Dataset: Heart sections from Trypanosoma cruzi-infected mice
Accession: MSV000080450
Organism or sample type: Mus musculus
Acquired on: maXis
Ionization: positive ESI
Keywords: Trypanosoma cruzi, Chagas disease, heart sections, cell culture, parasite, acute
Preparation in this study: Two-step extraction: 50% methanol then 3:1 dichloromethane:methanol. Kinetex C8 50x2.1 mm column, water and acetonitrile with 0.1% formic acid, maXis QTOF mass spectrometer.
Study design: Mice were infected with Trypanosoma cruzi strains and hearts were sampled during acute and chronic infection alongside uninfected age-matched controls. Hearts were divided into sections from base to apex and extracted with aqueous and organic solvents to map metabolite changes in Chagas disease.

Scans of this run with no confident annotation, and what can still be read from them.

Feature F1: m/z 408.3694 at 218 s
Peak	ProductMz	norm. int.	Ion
1	75.0433	5518	C3H7O2+
2	81.0698	1179	C6H9+
3	83.0854	602	C6H11+
4	85.0627	540
5	85.1011	2064	C6H13+
6	87.0439	2764	C4H7O2+
7	95.0860	1647	C7H11+
8	124.9989	1487
9	131.0727	1425
10	149.0249	1204
11	149.0795	1069	C6H13O4+
12	178.1687	897
13	183.2096	577	C13H27+
14	184.0708	627
15	299.2986	970
16	373.3299	1266	C22H45O4+ (H2O + NH3 lost)
17	391.3440	10000	C22H47O5+ (NH3 lost)
18	392.3477	5640
Which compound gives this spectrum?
Ion formula probably C22H50NO5+. Another ion of the same compound would help confirm this. Confidence 0.58.

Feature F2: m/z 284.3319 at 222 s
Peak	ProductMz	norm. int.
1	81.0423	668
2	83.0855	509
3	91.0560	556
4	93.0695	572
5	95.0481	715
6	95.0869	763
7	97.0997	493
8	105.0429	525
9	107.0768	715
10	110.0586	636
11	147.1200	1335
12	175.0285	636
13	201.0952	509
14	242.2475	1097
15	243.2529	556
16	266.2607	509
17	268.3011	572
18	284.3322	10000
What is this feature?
By mass alone: 83.0855 C6H11+.

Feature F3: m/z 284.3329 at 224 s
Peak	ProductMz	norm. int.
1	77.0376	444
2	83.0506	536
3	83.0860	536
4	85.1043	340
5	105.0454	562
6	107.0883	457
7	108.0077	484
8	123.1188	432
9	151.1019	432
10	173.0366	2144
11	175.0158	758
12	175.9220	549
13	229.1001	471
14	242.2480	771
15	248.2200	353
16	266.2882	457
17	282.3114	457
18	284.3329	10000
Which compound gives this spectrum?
By mass alone: 83.0860 C6H11+.

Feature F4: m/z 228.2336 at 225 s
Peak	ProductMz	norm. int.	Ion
1	74.9753	227
2	79.0586	254
3	81.0710	194	C6H9+
4	82.0662	201	C5H8N+
5	83.0848	602	C6H11+
6	84.0796	1973	C5H10N+
7	85.0844	234
8	85.1016	194	C6H13+
9	88.0764	207	C4H10NO+
10	89.9483	227
11	97.1027	294	C7H13+
12	98.0959	368	C6H12N+
13	102.0450	221
14	119.9785	368
15	123.1208	267
16	136.9728	294
17	210.2244	548	C14H28N+ (H2O lost)
18	228.2335	10000	C14H30NO+ precursor
What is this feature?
Ion formula probably C14H30NO+. Confidence 0.70.
Candidates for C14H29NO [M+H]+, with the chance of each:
  Tetradecanamide, CCCCCCCCCCCCCC(N)=O 0.13
  something else 0.87

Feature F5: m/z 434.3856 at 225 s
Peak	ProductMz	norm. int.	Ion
1	75.0440	10000	C3H7O2+
2	81.0705	5254	C6H9+
3	83.0858	8701	C6H11+
4	87.0433	1442	C4H7O2+
5	89.0611	4653
6	93.0694	1965	C7H9+
7	95.0867	4326	C7H11+
8	97.1009	3997	C7H13+
9	107.0846	1154	C8H11+
10	121.1014	996	C9H13+
11	123.1168	970	C9H15+
12	125.0017	1075
13	131.0705	2045	C6H11O3+
14	133.0876	1376
15	146.9598	917
16	167.0921	3040	C6H15O5+
17	266.2885	970
18	417.3601	2976	C24H49O5+ (NH3 lost)
What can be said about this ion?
Ion formula probably C24H52NO5+. Another ion of the same compound would help confirm this. Confidence 0.87.

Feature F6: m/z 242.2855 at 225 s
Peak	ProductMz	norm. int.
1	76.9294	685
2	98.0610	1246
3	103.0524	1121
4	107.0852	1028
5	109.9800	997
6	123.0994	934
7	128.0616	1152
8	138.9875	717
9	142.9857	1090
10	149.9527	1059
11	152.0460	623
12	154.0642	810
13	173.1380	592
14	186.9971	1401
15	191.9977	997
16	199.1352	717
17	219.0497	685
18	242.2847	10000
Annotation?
Ion formula probably C16H36N+. A better scan would help confirm this.

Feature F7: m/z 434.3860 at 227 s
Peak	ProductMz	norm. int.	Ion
1	75.0437	4395	C3H7O2+
2	81.0699	3254	C6H9+
3	83.0861	8804	C6H11+
4	84.0818	1183
5	87.0442	2803	C4H7O2+
6	89.0600	3816
7	93.0560	1295	C3H9O3+
8	93.0719	2705	C7H9+
9	95.0864	2423	C7H11+
10	97.1008	4014	C7H13+
11	107.0737	1169
12	111.1171	1437	C8H15+
13	133.0871	2113
14	135.1199	1409
15	195.1260	1057
16	239.1518	2141
17	417.3633	10000
18	418.3604	1605
What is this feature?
Ion formula probably C24H52NO5+. Another ion of the same compound would help confirm this. Confidence 0.87.

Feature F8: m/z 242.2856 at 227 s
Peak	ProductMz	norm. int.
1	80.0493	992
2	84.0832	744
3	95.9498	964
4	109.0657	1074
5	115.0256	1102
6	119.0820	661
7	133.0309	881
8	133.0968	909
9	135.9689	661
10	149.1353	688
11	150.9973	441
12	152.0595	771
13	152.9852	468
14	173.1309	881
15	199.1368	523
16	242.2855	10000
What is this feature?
Ion formula probably C16H36N+. A better scan would help confirm this.

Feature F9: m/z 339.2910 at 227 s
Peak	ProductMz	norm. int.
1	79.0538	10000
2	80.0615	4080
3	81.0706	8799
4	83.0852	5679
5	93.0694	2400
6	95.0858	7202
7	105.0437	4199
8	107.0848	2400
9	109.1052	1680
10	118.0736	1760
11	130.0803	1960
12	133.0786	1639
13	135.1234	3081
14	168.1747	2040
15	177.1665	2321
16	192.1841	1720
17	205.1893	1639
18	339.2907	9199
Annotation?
By mass alone: 83.0852 C6H11+, 81.0706 C6H9+.

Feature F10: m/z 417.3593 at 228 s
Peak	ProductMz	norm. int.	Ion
1	75.0442	8154	C3H7O2+
2	76.0473	963
3	79.0547	1145	C6H7+
4	81.0706	4526	C6H9+
5	83.0857	10000	C6H11+
6	84.0859	563
7	87.0440	2566	C4H7O2+
8	93.0699	764	C7H9+
9	95.0857	4478	C7H11+
10	97.1017	4448	C7H13+
11	107.0856	574	C8H11+
12	109.1026	983	C8H13+
13	119.0855	804	C9H11+
14	131.0717	881	C6H11O3+
15	149.0827	659	C6H13O4+
16	167.0925	898	C6H15O5+
17	307.2995	756	C21H39O+
18	417.3600	1879	C24H49O5+ precursor
What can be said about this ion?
Tentatively CCCCCCCCC=CCCCCCCCCOCC(O)COCC(O)CO or a related isomer (C24H48O5, [M+H]+). Class: Glycerolipids. Confidence 0.52.
Candidates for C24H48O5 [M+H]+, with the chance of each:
  CCCCCCCCC=CCCCCCCCCOCC(O)COCC(O)CO 0.52
  CCCCCCCCC=CCCCCCCCCOC(CO)COCC(O)CO 0.05
  something else 0.43

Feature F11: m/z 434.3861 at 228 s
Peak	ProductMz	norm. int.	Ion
1	75.0435	6094	C3H7O2+
2	81.0708	3098	C6H9+
3	83.0496	1680	C5H7O+
4	83.0846	10000	C6H11+
5	87.0445	3157	C4H7O2+
6	89.0576	3340
7	95.0841	4211	C7H11+
8	97.1032	3381	C7H13+
9	109.1013	1194	C8H13+
10	111.1199	1478
11	123.0544	1235
12	131.0724	2874
13	167.0921	2693	C6H15O5+
14	195.1257	1377
15	239.1489	3401
16	307.3047	1335
17	417.3651	9678
18	418.3593	4817
Best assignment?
Ion formula probably C24H52NO5+. Another ion of the same compound would help confirm this. Confidence 0.89.

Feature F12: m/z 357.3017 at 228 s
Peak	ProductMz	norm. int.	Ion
1	79.0538	5327	C6H7+
2	81.0691	5195	C6H9+
3	83.0851	5610	C6H11+
4	91.0518	2554
5	93.0702	7334	C7H9+
6	95.0495	4148	C6H7O+
7	95.0851	10000	C7H11+
8	97.0663	2271	C6H9O+
9	97.1011	2052	C7H13+
10	109.1025	1747	C8H13+
11	121.1024	2052	C9H13+
12	135.1162	1572	C10H15+
13	149.1321	2947	C11H17+
14	247.2403	1833	C18H31+
15	265.2520	4192	C18H33O+ (C3H8O3 lost)
16	338.3744	1157
17	341.2905	1354
18	355.4180	1266
Best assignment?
Tentatively the lipid MG 18:1 (C21H40O4, [M+H]+). Confidence 0.50.

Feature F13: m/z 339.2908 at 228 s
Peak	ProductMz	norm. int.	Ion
1	79.0566	2898
2	80.0585	1702
3	81.0701	10000	C6H9+
4	83.0849	3591	C6H11+
5	85.0649	878	C5H9O+
6	91.0543	1702	C7H7+
7	95.0871	3484	C7H11+
8	105.0461	1516
9	105.0674	878
10	107.0834	1410
11	109.1107	1304
12	110.0595	984
13	119.0878	958
14	124.1167	1117
15	135.1176	1782	C10H15+
16	136.0536	1197
17	137.0947	905	C9H13O+
18	164.1461	905
Identity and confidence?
Ion formula probably C21H39O3+. Confidence 0.79.

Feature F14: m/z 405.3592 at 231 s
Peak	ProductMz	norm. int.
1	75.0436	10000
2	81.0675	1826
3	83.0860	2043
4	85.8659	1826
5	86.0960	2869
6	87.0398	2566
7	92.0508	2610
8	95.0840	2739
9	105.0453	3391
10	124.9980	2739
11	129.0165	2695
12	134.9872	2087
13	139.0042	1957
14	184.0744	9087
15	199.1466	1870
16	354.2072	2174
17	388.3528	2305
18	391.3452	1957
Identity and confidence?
By mass alone: 86.0960 C5H12N+, 83.0860 C6H11+, 75.0436 C3H7O2+.

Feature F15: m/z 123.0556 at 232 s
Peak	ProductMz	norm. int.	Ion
1	78.0319	2517
2	80.0498	6362	C5H6N+ (HNCO lost)
3	93.0671	559
4	111.0325	909
5	123.0565	10000	C6H7N2O+ precursor
Which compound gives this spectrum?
Tentatively Nicotinamide, NC(=O)c1cccnc1 (C6H6N2O, [M+H]+). Class: Pyridines and derivatives. Confidence 0.52.
Candidates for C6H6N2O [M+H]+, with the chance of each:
  Nicotinamide, NC(=O)c1cccnc1 0.52
  Isonicotinamide, NC(=O)c1ccncc1 0.09
  something else 0.39

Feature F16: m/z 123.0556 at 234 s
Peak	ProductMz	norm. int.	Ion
1	78.0319	804
2	79.0362	625
3	80.0487	6831	C5H6N+ (HNCO lost)
4	96.0447	2366	C5H6NO+ (HCN lost)
5	106.0278	1116	C6H4NO+ (NH3 lost)
6	123.0555	10000	C6H7N2O+ precursor
What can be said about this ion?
Likely Nicotinamide, NC(=O)c1cccnc1 (C6H6N2O, [M+H]+). Class: Pyridines and derivatives. Confidence 0.90.
Candidates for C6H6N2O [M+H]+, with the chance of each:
  Nicotinamide, NC(=O)c1cccnc1 0.90
  something else 0.10

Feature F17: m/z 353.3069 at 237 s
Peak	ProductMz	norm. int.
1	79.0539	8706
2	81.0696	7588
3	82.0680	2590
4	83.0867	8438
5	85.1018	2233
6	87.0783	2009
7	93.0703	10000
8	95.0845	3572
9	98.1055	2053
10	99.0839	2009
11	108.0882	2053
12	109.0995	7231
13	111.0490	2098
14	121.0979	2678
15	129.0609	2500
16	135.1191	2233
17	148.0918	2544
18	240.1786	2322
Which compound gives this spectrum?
Ion formula probably C22H41O3+. A better scan would help confirm this.

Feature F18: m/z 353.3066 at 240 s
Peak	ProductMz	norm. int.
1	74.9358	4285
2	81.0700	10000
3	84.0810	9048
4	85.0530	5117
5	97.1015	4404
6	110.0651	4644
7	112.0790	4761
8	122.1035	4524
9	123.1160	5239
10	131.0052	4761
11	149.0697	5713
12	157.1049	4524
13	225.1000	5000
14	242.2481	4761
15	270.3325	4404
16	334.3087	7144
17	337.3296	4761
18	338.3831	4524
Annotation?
By mass alone: 97.1015 C7H13+, 84.0810 C5H10N+.

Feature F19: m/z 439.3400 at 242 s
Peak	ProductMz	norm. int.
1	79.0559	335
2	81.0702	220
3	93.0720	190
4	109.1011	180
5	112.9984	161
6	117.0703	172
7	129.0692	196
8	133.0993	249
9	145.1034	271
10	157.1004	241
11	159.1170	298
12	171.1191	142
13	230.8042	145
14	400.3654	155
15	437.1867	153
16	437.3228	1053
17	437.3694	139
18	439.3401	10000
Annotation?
By mass alone: 79.0559 C6H7+.

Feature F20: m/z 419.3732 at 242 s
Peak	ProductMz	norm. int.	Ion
1	75.0440	10000	C3H7O2+
2	76.0481	1011
3	81.0687	1854	C6H9+
4	83.0857	2234	C6H11+
5	84.0805	632
6	85.1036	1707
7	86.0907	421
8	87.0425	1960	C4H7O2+
9	93.0552	432	C3H9O3+
10	121.1012	400	C9H13+
11	131.0698	906	C6H11O3+
12	138.1361	527
13	149.0815	1011	C6H13O4+
14	151.0734	400
15	167.0900	938	C6H15O5+
16	266.2181	622
17	307.2976	464	C21H39O+
18	365.3299	464
Annotation?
Tentatively 3-(2-hydroxy-3-octadecoxypropoxy)propane-1,2-diol, CCCCCCCCCCCCCCCCCCOCC(O)COCC(O)CO or a related isomer (C24H50O5, [M+H]+). A better scan would help confirm this. Confidence 0.51.
Candidates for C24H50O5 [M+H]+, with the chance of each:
  3-(2-hydroxy-3-octadecoxypropoxy)propane-1,2-diol, CCCCCCCCCCCCCCCCCCOCC(O)COCC(O)CO 0.17
  CC(C)CCCCCCCCCCCCCCCOCC(O)COCC(O)CO 0.06
  something else 0.77

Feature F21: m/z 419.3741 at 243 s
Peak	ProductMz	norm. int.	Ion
1	75.0442	10000	C3H7O2+
2	81.0687	1396	C6H9+
3	83.0479	363
4	83.0876	1417
5	85.1005	1218	C6H13+
6	87.0449	2073	C4H7O2+
7	94.0638	648
8	95.0837	506
9	97.1025	691	C7H13+
10	105.0699	570	C8H9+
11	109.1022	342
12	131.0705	698	C6H11O3+
13	149.0808	769	C6H13O4+
14	197.2290	349
15	327.3221	349
16	401.3640	356
17	417.3513	627
18	419.3757	2286	C24H51O5+ precursor
Best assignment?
Tentatively 3-(2-hydroxy-3-octadecoxypropoxy)propane-1,2-diol, CCCCCCCCCCCCCCCCCCOCC(O)COCC(O)CO or a related isomer (C24H50O5, [M+H]+). Class: Glycerolipids. Confidence 0.51.
Candidates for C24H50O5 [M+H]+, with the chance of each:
  3-(2-hydroxy-3-octadecoxypropoxy)propane-1,2-diol, CCCCCCCCCCCCCCCCCCOCC(O)COCC(O)CO 0.18
  CC(C)CCCCCCCCCCCCCCCOCC(O)COCC(O)CO 0.07
  something else 0.75

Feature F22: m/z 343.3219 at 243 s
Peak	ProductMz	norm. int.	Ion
1	75.0457	1743	C3H7O2+
2	81.0703	1149	C6H9+
3	82.0704	792
4	83.0862	10000	C6H11+
5	93.0683	1050	C7H9+
6	95.0857	713	C7H11+
7	97.1011	4556	C7H13+
8	124.1142	1030
9	125.0016	1426
10	129.0679	634
11	137.1010	1109
12	154.0768	594
13	173.0753	594
14	202.1604	753
15	284.2921	634
16	324.3305	1228
17	331.2450	713
18	341.3590	1188
Annotation?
C21H43O3+; most likely C21H42O3 as [M+H]+. No structure assigned. Confidence 0.85.

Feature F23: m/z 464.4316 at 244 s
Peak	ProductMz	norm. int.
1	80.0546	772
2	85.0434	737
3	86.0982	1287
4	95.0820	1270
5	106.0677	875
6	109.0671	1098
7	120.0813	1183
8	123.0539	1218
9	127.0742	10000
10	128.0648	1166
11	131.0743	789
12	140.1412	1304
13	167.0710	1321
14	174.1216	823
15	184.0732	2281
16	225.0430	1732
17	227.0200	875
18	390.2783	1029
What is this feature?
By mass alone: 86.0982 C5H12N+.

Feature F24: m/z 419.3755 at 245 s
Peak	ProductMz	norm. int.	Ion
1	75.0443	10000	C3H7O2+
2	81.0685	1015	C6H9+
3	83.0866	3350	C6H11+
4	85.1012	1523	C6H13+
5	86.0951	491
6	87.0445	3037	C4H7O2+
7	93.0537	491	C3H9O3+
8	95.0860	414	C7H11+
9	96.0632	423
10	97.1035	618
11	101.0599	1015	C5H9O2+
12	105.0443	482
13	109.1016	1193	C8H13+
14	167.0936	1015	C6H15O5+
15	184.0725	448
16	203.1129	508
17	253.2923	533	C18H37+
18	419.3755	837	C24H51O5+ precursor
Identity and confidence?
Tentatively 3-(2-hydroxy-3-octadecoxypropoxy)propane-1,2-diol, CCCCCCCCCCCCCCCCCCOCC(O)COCC(O)CO or a related isomer (C24H50O5, [M+H]+). Class: Glycerolipids. A better scan would help confirm this. Confidence 0.51.
Candidates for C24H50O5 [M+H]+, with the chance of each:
  3-(2-hydroxy-3-octadecoxypropoxy)propane-1,2-diol, CCCCCCCCCCCCCCCCCCOCC(O)COCC(O)CO 0.17
  CC(C)CCCCCCCCCCCCCCCOCC(O)COCC(O)CO 0.06
  something else 0.77

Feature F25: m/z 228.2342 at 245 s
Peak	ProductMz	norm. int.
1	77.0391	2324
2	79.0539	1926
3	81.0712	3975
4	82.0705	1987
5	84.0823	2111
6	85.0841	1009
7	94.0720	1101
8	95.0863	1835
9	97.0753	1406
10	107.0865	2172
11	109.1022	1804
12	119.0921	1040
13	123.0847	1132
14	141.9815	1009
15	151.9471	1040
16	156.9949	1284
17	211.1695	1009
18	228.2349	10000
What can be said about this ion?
Ion formula probably C14H30NO+. A better scan would help confirm this.
